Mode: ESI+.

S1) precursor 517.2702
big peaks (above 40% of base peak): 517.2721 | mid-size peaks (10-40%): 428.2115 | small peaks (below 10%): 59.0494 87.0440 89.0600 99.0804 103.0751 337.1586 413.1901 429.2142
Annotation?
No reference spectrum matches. Formula: undetermined. Small ions: 99.0804 C6H11O+, 89.0600 C4H9O2+, 87.0440 C4H7O2+, 59.0494 C3H7O+. Observed at 1687 s.

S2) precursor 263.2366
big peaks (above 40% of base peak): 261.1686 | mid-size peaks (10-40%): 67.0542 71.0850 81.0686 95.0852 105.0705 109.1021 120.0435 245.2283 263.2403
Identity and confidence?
Ion formula C18H31O+; adduct and structure open. Observed at 1693 s.

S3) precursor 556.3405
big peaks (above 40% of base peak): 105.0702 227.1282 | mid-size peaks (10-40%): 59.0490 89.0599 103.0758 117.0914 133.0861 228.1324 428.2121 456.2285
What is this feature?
Ion formula probably C29H51NO7P+. This spectrum alone may not be enough to confirm it. Observed at 1678 s.
Assigned peaks: m/z 59.0490 C3H7O+; m/z 103.0758 C5H11O2+; m/z 105.0702 C8H9+; m/z 117.0914 C6H13O2+; m/z 227.1282 C12H19O4+; m/z 456.2285 C23H37O7P+•

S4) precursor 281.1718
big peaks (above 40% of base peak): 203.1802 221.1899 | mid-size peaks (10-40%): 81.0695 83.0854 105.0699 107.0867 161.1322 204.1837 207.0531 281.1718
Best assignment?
Ion formula probably C14H26NaO4+. This spectrum alone may not be enough to confirm it. Observed at 1485 s.

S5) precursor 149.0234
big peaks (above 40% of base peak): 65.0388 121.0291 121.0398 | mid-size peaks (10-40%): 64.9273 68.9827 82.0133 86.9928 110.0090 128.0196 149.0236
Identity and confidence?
Ion formula C8H5O3+; adduct and structure open. Much of the strong signal is not assigned to this ion. Observed at 1539 s.

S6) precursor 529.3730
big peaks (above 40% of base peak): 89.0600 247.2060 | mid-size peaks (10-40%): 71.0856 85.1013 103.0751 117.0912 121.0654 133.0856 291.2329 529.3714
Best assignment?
[M+H]+ of C29H52O8; a weak lead is CCCCCCCCCc1ccc(OCCOCCOCCOCCOCCOCCOCCO)cc1 or something close to it. Observed at 1540 s.
Structure candidates for C29H52O8 [M+H]+, most likely first: CCCCCCCCCc1ccc(OCCOCCOCCOCCOCCOCCOCCO)cc1: 0.43; CCCCCCC(C)(C)c1ccc(OCCOCCOCCOCCOCCOCCOCCO)cc1: 0.05; CCCCCCCCCc1ccccc1OCCOCCOCCOCCOCCOCCOCCO: 0.03; none of these: 0.49
Assigned peaks: m/z 71.0856 C5H11+; m/z 85.1013 C6H13+; m/z 103.0751 C5H11O2+; m/z 117.0912 C6H13O2+; m/z 121.0654 C8H9O+; m/z 247.2060 C17H27O+; m/z 291.2329 C19H31O2+; m/z 529.3714 precursor

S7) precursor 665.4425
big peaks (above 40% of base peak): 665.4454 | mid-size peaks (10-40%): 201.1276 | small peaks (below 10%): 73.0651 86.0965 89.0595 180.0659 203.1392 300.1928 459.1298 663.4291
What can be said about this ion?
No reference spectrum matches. Formula: undetermined. Small ions: 89.0595 C4H9O2+, 86.0965 C5H12N+, 73.0651 C4H9O+. Possible markers: 89.0595 (polyethylene glycol unit), 86.0965 (leucine or isoleucine immonium). Observed at 1356 s.

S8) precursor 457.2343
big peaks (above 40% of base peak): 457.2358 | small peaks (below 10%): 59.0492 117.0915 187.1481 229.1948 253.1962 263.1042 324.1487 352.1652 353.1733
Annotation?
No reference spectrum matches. Formula: undetermined. Small ions: 117.0915 C6H13O2+, 59.0492 C3H7O+. Observed at 1509 s.

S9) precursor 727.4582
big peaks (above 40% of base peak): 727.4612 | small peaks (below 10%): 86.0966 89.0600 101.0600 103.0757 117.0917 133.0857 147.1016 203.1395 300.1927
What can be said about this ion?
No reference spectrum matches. Candidate ion formulas, none certain: C34H67N2O14+ 0.10. Small ions: 147.1016 C7H15O3+, 117.0917 C6H13O2+, 103.0757 C5H11O2+, 101.0600 C5H9O2+, 89.0600 C4H9O2+, 86.0966 C5H12N+. Possible markers: 89.0600 (polyethylene glycol unit), 86.0966 (leucine or isoleucine immonium). Observed at 1505 s.

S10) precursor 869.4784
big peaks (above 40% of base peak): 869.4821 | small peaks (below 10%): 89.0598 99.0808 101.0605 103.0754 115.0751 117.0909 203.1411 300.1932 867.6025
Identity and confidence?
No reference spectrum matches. Formula: undetermined. Small ions: 117.0909 C6H13O2+, 103.0754 C5H11O2+, 101.0605 C5H9O2+, 99.0808 C6H11O+, 89.0598 C4H9O2+. Possible markers: 89.0598 (polyethylene glycol unit). Observed at 1625 s.

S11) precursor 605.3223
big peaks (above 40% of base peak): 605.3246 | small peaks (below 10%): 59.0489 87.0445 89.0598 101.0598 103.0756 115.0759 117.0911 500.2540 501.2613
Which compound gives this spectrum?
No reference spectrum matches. Formula: undetermined. Small ions: 117.0911 C6H13O2+, 115.0759 C6H11O2+, 103.0756 C5H11O2+, 101.0598 C5H9O2+, 89.0598 C4H9O2+, 87.0445 C4H7O2+, 59.0489 C3H7O+. Possible markers: 89.0598 (polyethylene glycol unit). Observed at 1672 s.

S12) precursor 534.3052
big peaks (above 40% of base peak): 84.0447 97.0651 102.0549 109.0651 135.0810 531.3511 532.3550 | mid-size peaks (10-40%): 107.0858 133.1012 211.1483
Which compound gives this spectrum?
Ion formula probably C29H44NO8+. Observed at 1212 s.
Assigned peaks: m/z 84.0447 C4H6NO+; m/z 97.0651 C6H9O+; m/z 102.0549 C4H8NO2+; m/z 107.0858 C8H11+; m/z 109.0651 C7H9O+; m/z 133.1012 C10H13+; m/z 135.0810 C9H11O+; m/z 211.1483 C16H19+

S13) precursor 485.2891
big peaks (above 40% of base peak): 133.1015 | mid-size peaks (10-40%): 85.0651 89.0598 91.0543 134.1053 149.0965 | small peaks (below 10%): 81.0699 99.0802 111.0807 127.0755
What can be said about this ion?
Likely CCCc1ccc(C2OC(C(O)CO)C3OC(c4ccc(CCC)cc4)OC(CCC)C3O2)cc1 (C29H40O6, [M+H]+). Observed at 1639 s.
Structure candidates for C29H40O6 [M+H]+, most likely first: CCCc1ccc(C2OC(C(O)CO)C3OC(c4ccc(CCC)cc4)OC(CCC)C3O2)cc1: 0.71; none of these: 0.29
Assigned peaks: m/z 81.0699 C6H9+; m/z 85.0651 C5H9O+; m/z 91.0543 C7H7+ benzyl/tropylium; m/z 99.0802 C6H11O+; m/z 111.0807 C7H11O+; m/z 127.0755 C7H11O2+; m/z 133.1015 C10H13+; m/z 149.0965 C10H13O+

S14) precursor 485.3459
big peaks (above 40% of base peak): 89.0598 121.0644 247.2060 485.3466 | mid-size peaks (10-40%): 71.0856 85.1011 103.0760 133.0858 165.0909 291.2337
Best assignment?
[M+H]+ of C27H48O7; a weak lead is CCCCCCCCCc1ccc(OCCOCCOCCOCCOCCOCCO)cc1 or something close to it. Observed at 1548 s.
Structure candidates for C27H48O7 [M+H]+, most likely first: CCCCCCCCCc1ccc(OCCOCCOCCOCCOCCOCCO)cc1: 0.32; CCCCCCC(C)(C)c1ccc(OCCOCCOCCOCCOCCOCCO)cc1: 0.12; CCC(C)CCC(CC)c1ccc(OCCOCCOCCOCCOCCOCCO)cc1: 0.04; none of these: 0.52
Assigned peaks: m/z 71.0856 C5H11+; m/z 85.1011 C6H13+; m/z 103.0760 C5H11O2+; m/z 121.0644 C8H9O+; m/z 165.0909 C10H13O2+; m/z 247.2060 C17H27O+; m/z 485.3466 precursor

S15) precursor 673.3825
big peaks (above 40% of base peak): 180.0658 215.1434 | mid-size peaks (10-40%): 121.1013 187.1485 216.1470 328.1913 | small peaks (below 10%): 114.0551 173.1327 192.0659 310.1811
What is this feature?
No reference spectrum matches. Formula: undetermined. Small ions: 173.1327 C13H17+, 121.1013 C9H13+, 114.0551 C5H8NO2+. Observed at 1336 s.

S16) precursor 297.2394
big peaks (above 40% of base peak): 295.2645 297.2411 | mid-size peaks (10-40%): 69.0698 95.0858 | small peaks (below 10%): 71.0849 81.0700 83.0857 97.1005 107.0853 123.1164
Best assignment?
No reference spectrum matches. Formula: undetermined. Small ions: 95.0858 C7H11+, 83.0857 C6H11+, 81.0700 C6H9+, 69.0698 C5H9+. Observed at 1642 s.

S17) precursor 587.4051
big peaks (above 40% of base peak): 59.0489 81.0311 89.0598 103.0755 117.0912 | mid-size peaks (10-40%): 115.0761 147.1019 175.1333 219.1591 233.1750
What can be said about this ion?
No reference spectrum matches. Formula: undetermined. Small ions: 147.1019 C7H15O3+, 117.0912 C6H13O2+, 115.0761 C6H11O2+, 103.0755 C5H11O2+, 89.0598 C4H9O2+, 59.0489 C3H7O+. Possible markers: 89.0598 (polyethylene glycol unit). Observed at 1661 s.

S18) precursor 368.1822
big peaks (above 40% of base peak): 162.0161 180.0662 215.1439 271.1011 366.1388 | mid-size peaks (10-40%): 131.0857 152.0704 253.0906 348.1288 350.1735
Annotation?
Likely formula C20H27NO4 ([M+Na]+, ion C20H27NNaO4+). Observed at 1336 s.
Assigned peaks: m/z 131.0857 C10H11+; m/z 152.0704 C8H10NO2+; m/z 162.0161 C6H5NNaO3+; m/z 180.0662 C9H10NO3+; m/z 215.1439 C15H19O+; m/z 350.1735 C20H25NNaO3+ (H2O lost)

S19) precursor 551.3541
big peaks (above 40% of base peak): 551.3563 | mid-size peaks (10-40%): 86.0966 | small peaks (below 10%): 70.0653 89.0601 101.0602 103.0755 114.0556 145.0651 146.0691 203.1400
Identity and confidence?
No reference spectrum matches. Formula: undetermined. Small ions: 114.0556 C5H8NO2+, 103.0755 C5H11O2+, 101.0602 C5H9O2+, 89.0601 C4H9O2+, 86.0966 C5H12N+, 70.0653 C4H8N+. Possible markers: 86.0966 (leucine or isoleucine immonium). Observed at 1536 s.

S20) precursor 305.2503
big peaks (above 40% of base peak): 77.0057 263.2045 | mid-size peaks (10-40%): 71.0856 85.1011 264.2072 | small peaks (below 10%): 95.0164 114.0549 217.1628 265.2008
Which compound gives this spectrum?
Likely formula C17H36O2S ([M+H]+, ion C17H37O2S+). Observed at 1689 s.
Structure candidates for C17H36O2S [M+H]+, most likely first: CCCCCCCCCCCCS(=O)CCOC(C)C (in silico): 0.16; none of these: 0.84
Assigned peaks: m/z 71.0856 C5H11+; m/z 77.0057 C2H5OS+; m/z 85.1011 C6H13+; m/z 217.1628 C12H25OS+ (C5H12O lost); m/z 263.2045 C14H31O2S+ (C3H6 lost)

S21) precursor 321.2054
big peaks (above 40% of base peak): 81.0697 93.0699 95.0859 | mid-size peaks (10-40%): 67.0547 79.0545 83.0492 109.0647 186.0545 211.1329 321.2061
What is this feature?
Likely 3,9-dicyclohex-3-enyl-2,4,8,10-tetraoxaspiro[5.5]undecane, C1=CCC(C2OCC3(CO2)COC(C2CC=CCC2)OC3)CC1 (C19H28O4, [M+H]+). Observed at 1679 s.
Structure candidates for C19H28O4 [M+H]+, most likely first: 3,9-dicyclohex-3-enyl-2,4,8,10-tetraoxaspiro[5.5]undecane, C1=CCC(C2OCC3(CO2)COC(C2CC=CCC2)OC3)CC1: 0.73; none of these: 0.27
Assigned peaks: m/z 67.0547 C5H7+; m/z 79.0545 C6H7+; m/z 81.0697 C6H9+ (*C1CC=CCC1); m/z 83.0492 C5H7O+; m/z 93.0699 C7H9+; m/z 95.0859 C7H11+; m/z 109.0647 C7H9O+; m/z 211.1329 C12H19O3+; m/z 321.2061 precursor

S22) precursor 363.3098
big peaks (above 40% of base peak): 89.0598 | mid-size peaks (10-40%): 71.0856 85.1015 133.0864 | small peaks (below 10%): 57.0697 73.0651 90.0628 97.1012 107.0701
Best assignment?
[M+H]+ of C20H42O5; probably 3,6,9,12-Tetraoxatetracosan-1-ol, CCCCCCCCCCCCOCCOCCOCCOCCO or a near isomer. Observed at 1630 s.
Structure candidates for C20H42O5 [M+H]+, most likely first: 3,6,9,12-Tetraoxatetracosan-1-ol, CCCCCCCCCCCCOCCOCCOCCOCCO: 0.87; none of these: 0.13
Assigned peaks: m/z 57.0697 C4H9+; m/z 71.0856 C5H11+; m/z 85.1015 C6H13+; m/z 107.0701 C4H11O3+

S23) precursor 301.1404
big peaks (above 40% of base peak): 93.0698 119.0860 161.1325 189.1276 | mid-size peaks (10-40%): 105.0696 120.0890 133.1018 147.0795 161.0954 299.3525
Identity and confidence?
Ion formula probably C16H22NaO4+. This scan alone may not settle the call. Observed at 1532 s.
Assigned peaks: m/z 93.0698 C7H9+; m/z 105.0696 C8H9+; m/z 119.0860 C9H11+; m/z 133.1018 C10H13+; m/z 161.0954 C11H13O+; m/z 161.1325 C12H17+; m/z 189.1276 C13H17O+

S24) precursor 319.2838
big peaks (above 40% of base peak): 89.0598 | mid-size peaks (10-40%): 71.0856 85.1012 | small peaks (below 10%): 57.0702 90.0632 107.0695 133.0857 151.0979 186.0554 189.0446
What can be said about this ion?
[M+H]+ of C18H38O4; probably Triethylene Glycol Monododecyl Ether, CCCCCCCCCCCCOCCOCCOCCO or a near isomer. Observed at 1633 s.
Structure candidates for C18H38O4 [M+H]+, most likely first: Triethylene Glycol Monododecyl Ether, CCCCCCCCCCCCOCCOCCOCCO: 0.74; none of these: 0.26
Assigned peaks: m/z 57.0702 C4H9+; m/z 71.0856 C5H11+; m/z 85.1012 C6H13+; m/z 107.0695 C4H11O3+

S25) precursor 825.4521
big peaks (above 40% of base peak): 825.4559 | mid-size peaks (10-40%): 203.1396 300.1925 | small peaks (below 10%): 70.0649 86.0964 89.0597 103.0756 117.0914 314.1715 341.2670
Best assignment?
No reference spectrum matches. Formula: undetermined. Small ions: 117.0914 C6H13O2+, 103.0756 C5H11O2+, 89.0597 C4H9O2+, 86.0964 C5H12N+, 70.0649 C4H8N+. Possible markers: 89.0597 (polyethylene glycol unit), 86.0964 (leucine or isoleucine immonium), 70.0649 (proline immonium). Observed at 1634 s.

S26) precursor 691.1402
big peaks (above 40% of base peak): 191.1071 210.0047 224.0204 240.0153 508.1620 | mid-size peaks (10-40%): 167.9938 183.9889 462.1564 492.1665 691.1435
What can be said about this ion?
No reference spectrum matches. Formula: undetermined. Observed at 1566 s.

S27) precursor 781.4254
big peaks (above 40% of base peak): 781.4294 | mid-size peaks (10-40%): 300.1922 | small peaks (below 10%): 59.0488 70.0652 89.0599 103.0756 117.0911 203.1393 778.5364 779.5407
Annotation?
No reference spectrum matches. Formula: undetermined. Small ions: 117.0911 C6H13O2+, 103.0756 C5H11O2+, 89.0599 C4H9O2+, 70.0652 C4H8N+, 59.0488 C3H7O+. Possible markers: 89.0599 (polyethylene glycol unit), 70.0652 (proline immonium). Observed at 1654 s.

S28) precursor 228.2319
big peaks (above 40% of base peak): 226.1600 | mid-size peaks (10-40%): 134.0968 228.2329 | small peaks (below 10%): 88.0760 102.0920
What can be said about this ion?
Ion formula probably C14H30NO+. This spectrum alone may not be enough to confirm it. Much of the strong signal is not assigned to this ion. Observed at 1590 s.

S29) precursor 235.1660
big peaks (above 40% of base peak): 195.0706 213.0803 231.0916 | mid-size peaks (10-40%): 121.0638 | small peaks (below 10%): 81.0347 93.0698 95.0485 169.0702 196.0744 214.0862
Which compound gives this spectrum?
Ion formula C13H24NaO2+; adduct and structure open. This ion alone may not settle the call. Much of the strong signal is not assigned to this ion. Observed at 1445 s.

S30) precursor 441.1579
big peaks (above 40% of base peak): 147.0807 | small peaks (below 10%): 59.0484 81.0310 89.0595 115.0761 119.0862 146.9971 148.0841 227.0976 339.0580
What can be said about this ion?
Ion formula probably C26H27NaO3P+. Observed at 1682 s.

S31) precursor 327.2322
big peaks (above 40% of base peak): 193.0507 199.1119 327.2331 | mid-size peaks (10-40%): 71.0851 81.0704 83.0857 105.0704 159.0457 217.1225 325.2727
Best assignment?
Ion formula probably C17H36NaO2S+. This ion alone may not settle the call. Observed at 1690 s.

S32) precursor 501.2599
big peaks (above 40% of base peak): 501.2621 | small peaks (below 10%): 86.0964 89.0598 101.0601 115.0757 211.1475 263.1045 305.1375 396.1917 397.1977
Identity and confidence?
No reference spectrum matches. Formula: undetermined. Small ions: 115.0757 C6H11O2+, 101.0601 C5H9O2+, 89.0598 C4H9O2+, 86.0964 C5H12N+. Possible markers: 89.0598 (polyethylene glycol unit), 86.0964 (leucine or isoleucine immonium). Observed at 1500 s.

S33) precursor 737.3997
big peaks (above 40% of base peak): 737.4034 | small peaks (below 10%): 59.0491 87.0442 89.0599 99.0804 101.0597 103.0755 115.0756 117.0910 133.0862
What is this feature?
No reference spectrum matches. Formula: undetermined. Small ions: 133.0862 C6H13O3+, 117.0910 C6H13O2+, 115.0756 C6H11O2+, 103.0755 C5H11O2+, 101.0597 C5H9O2+, 99.0804 C6H11O+, 89.0599 C4H9O2+, 87.0442 C4H7O2+, 59.0491 C3H7O+. Possible markers: 133.0862 (polyethylene glycol unit), 89.0599 (polyethylene glycol unit). Observed at 1654 s.

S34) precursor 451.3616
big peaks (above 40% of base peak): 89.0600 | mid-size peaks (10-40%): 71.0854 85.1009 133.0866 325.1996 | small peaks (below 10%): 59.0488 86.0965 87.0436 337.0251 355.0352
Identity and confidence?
Likely formula C24H50O7 ([M+H]+, ion C24H51O7+). Likely class: Organooxygen compounds. Observed at 1616 s.
Structure candidates for C24H50O7 [M+H]+, most likely first: Hexaethylene glycol monododecyl ether, CCCCCCCCCCCCOCCOCCOCCOCCOCCOCCO: 0.15; none of these: 0.85
Assigned peaks: m/z 59.0488 C3H7O+; m/z 71.0854 C5H11+; m/z 85.1009 C6H13+; m/z 87.0436 C4H7O2+

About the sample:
Sample origin: Streptomyces
Acquired on: maXis
Preparation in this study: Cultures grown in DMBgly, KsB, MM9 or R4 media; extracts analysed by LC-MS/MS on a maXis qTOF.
Strain: DH12
Medium: R4
Study: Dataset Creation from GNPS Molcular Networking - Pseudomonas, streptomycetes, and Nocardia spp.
Tags: paired omics, Pseudomonas, Nocardia, Streptomycetes
Accession: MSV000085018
